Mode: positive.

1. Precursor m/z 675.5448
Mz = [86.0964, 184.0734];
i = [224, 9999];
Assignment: Likely formula C37H75N2O6P ([M+H]+, ion C37H76N2O6P+). Confidence 0.95.
Fragment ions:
184.0734 C5H15NO4P+

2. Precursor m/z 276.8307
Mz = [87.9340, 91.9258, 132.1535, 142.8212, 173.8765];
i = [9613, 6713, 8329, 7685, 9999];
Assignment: Reads as inorganic or metal-containing ion. Confidence 0.65.

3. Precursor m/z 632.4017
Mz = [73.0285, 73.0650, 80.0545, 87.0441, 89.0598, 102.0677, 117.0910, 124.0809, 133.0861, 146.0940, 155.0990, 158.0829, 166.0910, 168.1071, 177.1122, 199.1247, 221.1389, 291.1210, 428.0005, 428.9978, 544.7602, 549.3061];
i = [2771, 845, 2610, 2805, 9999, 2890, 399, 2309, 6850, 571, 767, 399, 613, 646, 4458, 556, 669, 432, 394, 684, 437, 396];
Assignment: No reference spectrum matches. No confident formula. Low-mass fragments fit 133.0861 C6H13O3+, 89.0598 C4H9O2+, 87.0441 C4H7O2+, 73.0650 C4H9O+, 73.0285 C3H5O2+.

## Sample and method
Sample origin: Homo sapiens
MS platform: Thermo Q Exactive Orbitrap
Preparation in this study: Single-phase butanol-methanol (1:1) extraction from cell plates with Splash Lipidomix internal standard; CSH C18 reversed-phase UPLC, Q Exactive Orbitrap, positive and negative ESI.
Extract: butanol-methanol (1:1)
Method: positive polarity, reversed-phase C18
Strain: LNCaP AI
Material: LNCaP AI cells
Sample: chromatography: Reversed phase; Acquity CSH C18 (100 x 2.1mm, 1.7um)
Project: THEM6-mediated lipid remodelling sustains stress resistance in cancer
